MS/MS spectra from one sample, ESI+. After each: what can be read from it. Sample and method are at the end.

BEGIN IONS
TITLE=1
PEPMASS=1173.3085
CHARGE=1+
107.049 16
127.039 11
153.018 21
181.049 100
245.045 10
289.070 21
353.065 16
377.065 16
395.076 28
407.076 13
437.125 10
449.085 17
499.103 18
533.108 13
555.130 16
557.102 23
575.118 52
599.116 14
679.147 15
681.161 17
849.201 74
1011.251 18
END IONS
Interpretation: Ion formula probably C57H57O27+. This scan alone may not settle the call. RT = 297 s

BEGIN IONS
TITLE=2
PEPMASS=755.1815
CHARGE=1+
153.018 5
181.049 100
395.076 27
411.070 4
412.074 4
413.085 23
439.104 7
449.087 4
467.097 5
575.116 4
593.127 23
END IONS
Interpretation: Ion C36H35O18+, likely [M+H]+ of C36H34O18; structure open. RT = 298 s

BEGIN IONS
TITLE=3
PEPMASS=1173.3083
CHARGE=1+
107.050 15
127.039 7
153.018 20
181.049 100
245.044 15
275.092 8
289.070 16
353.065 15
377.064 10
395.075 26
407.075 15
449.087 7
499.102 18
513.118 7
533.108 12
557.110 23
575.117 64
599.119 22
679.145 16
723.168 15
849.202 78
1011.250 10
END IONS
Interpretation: Ion formula probably C57H57O27+. This scan alone may not settle the call. RT = 298 s

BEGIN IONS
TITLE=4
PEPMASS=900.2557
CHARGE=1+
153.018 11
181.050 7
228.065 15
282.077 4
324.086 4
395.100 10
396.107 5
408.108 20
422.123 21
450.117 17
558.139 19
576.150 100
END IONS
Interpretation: Ion C42H46NO21+, likely [M+H]+ of C42H45NO21; structure open. RT = 299 s

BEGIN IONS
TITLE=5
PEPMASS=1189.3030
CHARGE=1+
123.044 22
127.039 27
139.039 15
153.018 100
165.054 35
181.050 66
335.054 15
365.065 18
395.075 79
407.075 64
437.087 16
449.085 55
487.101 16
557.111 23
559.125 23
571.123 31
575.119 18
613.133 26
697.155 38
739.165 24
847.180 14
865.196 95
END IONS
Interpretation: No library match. Formula: undetermined. Losses from the precursor: C12H20O10 to 865.196. Small ions: 127.039 C6H7O3+, 123.044 C7H7O2+. RT = 299 s

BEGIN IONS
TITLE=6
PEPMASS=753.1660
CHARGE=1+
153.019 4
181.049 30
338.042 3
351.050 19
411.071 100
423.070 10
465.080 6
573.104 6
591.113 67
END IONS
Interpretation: Ion formula probably C36H33O18+. RT = 299 s

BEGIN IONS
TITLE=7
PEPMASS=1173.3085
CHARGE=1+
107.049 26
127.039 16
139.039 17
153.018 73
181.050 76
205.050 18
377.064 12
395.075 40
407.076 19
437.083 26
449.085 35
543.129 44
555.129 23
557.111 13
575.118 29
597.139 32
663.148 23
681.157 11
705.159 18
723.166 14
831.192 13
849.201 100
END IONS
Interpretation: Ion formula probably C57H57O27+. RT = 300 s

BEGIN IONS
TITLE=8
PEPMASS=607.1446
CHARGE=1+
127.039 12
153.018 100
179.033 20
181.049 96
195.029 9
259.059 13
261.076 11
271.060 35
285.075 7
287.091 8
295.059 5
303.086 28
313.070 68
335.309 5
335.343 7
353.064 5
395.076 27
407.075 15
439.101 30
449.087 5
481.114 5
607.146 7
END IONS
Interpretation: Ion C31H27O13+, likely [M+H]+ of C31H26O13; structure open. Likely class: Flavonoids. RT = 300 s

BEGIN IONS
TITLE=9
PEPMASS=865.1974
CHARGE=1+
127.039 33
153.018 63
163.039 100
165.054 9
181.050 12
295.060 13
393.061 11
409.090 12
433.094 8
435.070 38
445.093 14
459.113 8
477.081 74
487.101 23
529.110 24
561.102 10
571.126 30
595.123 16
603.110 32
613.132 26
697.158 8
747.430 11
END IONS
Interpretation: Ion C45H37O18+, likely [M+H]+ of C45H36O18; structure open. Likely class: Flavonoids. RT = 300 s

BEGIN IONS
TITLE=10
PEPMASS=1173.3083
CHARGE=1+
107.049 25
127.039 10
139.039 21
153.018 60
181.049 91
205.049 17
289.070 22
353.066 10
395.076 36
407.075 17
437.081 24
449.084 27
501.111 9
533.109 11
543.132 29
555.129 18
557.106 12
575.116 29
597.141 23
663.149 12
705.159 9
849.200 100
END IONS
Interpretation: Ion formula probably C57H57O27+. RT = 301 s

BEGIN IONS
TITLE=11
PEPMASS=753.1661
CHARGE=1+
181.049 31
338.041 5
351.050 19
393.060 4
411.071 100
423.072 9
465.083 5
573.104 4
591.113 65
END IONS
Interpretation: Ion formula probably C36H33O18+. RT = 301 s

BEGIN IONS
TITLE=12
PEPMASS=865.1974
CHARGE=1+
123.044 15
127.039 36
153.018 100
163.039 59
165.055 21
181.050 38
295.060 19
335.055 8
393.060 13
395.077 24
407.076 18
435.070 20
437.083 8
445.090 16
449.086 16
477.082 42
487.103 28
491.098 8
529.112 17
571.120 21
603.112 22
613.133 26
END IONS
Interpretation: Ion C45H37O18+, likely [M+H]+ of C45H36O18; structure open. Likely class: Flavonoids. RT = 301 s

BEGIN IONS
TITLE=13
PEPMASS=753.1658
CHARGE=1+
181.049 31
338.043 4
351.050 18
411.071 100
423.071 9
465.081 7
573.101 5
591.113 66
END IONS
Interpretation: Ion formula probably C36H33O18+. RT = 302 s

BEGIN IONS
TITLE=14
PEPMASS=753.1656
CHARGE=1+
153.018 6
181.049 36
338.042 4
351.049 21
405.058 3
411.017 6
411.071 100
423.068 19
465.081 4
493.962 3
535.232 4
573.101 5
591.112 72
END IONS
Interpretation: Ion formula probably C36H33O18+. RT = 303 s

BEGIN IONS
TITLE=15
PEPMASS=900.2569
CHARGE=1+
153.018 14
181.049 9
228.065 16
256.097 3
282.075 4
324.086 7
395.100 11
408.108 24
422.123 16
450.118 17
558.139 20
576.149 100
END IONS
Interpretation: Ion C42H46NO21+, likely [M+H]+ of C42H45NO21; structure open. RT = 304 s

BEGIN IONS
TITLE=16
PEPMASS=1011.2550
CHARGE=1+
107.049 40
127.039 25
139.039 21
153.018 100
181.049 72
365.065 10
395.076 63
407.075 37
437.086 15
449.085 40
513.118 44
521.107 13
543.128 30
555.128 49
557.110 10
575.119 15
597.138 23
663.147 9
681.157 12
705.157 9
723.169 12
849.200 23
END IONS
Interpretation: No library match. Formula: undetermined. Losses from the precursor: C6H10O5 to 849.200. Small ions: 127.039 C6H7O3+, 107.049 C7H7O+. RT = 304 s

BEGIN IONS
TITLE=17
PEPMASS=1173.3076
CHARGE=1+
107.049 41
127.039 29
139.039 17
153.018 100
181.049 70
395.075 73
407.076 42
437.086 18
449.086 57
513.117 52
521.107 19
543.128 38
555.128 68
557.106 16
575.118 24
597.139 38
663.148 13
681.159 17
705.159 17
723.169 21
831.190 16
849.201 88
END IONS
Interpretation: Ion formula probably C57H57O27+. RT = 304 s

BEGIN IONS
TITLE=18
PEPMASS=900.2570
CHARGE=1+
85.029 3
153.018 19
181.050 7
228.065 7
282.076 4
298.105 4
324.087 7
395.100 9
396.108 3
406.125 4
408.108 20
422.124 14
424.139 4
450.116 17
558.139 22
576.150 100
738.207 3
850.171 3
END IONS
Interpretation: Ion C42H46NO21+, likely [M+H]+ of C42H45NO21; structure open. RT = 305 s

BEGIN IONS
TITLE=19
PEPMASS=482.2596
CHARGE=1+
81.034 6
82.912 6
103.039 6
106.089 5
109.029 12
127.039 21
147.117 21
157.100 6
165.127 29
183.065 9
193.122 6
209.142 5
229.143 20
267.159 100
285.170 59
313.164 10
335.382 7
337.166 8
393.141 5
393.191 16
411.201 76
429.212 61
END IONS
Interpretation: Ion C21H40NO11+, likely [M+NH4]+ of C21H36O11; structure open. This scan alone may not settle the call. RT = 305 s

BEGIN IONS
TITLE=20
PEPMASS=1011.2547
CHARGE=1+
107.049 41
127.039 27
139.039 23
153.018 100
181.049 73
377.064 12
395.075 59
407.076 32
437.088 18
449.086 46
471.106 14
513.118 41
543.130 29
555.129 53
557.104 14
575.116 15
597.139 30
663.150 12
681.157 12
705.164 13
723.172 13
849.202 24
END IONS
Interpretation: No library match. Formula: undetermined. Losses from the precursor: C6H10O5 to 849.202. Small ions: 107.049 C7H7O+. RT = 305 s

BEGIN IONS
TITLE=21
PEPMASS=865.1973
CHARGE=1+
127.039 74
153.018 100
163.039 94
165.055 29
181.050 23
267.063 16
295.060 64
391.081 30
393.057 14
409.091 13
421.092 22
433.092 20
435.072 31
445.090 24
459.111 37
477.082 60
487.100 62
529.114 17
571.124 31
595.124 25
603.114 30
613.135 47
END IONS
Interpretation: Ion C45H37O18+, likely [M+H]+ of C45H36O18; structure open. Likely class: Flavonoids. RT = 305 s

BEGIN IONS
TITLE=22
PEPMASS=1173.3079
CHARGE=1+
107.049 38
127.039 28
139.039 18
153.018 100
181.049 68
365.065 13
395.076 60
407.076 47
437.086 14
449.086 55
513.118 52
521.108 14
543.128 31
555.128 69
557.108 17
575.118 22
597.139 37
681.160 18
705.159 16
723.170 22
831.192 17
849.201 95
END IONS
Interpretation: Ion formula probably C57H57O27+. RT = 306 s

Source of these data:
Species: Malus domestica
Instrument: Orbitrap Fusion
Sample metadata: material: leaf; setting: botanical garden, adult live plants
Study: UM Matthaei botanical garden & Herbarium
